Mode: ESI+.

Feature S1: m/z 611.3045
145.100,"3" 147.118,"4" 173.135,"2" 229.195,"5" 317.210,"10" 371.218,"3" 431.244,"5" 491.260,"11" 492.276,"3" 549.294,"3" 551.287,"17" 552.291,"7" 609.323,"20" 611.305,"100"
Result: Tentative composition C29H48NaO12+. This scan alone may not settle the call. (p = 0.79). It comes off at 6.0 min.
Peaks:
  m/z 611.305 C29H48NaO12+ precursor
  m/z 551.287 C29H43O10+ loss of H5NaO2
  m/z 371.218 C21H32NaO4+
  m/z 229.195 C17H25+
  m/z 145.100 C11H13+

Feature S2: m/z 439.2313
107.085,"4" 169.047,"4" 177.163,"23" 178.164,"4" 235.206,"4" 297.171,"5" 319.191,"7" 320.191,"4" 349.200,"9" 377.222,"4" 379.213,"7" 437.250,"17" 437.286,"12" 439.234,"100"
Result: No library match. No formula scored well. By mass alone: 107.085 C8H11+. It comes off at 6.0 min.

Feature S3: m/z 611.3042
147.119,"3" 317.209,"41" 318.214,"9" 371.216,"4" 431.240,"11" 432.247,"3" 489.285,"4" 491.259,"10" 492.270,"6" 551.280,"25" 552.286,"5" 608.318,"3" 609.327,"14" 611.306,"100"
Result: C29H48NaO12+; most likely C29H48O12 as [M+Na]+. No structure assigned. (p = 0.81). It comes off at 6.0 min.
Peaks:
  m/z 611.306 C29H48NaO12+ precursor
  m/z 551.280 C27H44NaO10+ loss of C2H4O2
  m/z 491.259 C25H40NaO8+
  m/z 489.285 C28H41O7+
  m/z 431.240 C23H36NaO6+
  m/z 371.216 C21H32NaO4+

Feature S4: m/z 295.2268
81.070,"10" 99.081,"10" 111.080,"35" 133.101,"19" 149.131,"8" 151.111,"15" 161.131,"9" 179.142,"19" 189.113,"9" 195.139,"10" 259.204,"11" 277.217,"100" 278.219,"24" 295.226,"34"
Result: C18H31O3+; most likely C18H30O3 as [M+H]+. No structure assigned. It comes off at 6.0 min.

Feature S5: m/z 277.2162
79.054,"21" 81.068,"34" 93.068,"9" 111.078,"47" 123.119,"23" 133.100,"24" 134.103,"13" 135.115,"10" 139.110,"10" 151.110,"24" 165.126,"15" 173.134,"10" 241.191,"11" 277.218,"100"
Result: The ion is C18H29O2+. It comes off at 6.0 min.

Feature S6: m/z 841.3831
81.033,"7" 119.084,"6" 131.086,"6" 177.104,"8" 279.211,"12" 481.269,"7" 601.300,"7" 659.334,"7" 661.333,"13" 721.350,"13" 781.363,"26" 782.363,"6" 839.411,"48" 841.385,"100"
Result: Tentative composition C39H62NaO18+. This ion alone may not settle the call. It comes off at 6.0 min.

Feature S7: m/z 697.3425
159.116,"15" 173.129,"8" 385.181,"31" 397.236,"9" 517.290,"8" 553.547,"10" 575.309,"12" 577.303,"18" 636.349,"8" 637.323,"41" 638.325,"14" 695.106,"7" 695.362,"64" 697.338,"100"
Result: Tentative composition C33H54NaO14+. This scan alone may not settle the call. (p = 0.76). It comes off at 6.0 min.
Peaks:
  m/z 697.338 C33H54NaO14+ precursor
  m/z 637.323 C33H49O12+ loss of H5NaO2
  m/z 636.349 C32H53NaO11+•
  m/z 577.303 C31H45O10+
  m/z 397.236 C23H34NaO4+
  m/z 385.181 C17H30NaO8+
  m/z 159.116 C12H15+

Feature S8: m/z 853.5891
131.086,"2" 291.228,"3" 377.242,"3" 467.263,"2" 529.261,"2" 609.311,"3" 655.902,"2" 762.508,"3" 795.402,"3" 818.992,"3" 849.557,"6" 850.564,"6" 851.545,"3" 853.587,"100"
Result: Tentative composition C42H86NaO15+. This ion alone may not settle the call. It comes off at 6.1 min.

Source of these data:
Organism or sample type: Homo sapiens
Acquired on: maXis impact HD
Study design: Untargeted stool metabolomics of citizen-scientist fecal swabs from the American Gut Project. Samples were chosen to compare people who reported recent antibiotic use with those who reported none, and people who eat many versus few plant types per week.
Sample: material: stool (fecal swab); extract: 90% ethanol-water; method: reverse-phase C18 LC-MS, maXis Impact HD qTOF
Dataset: American Gut Phase 1 - Metabolomics
Accession: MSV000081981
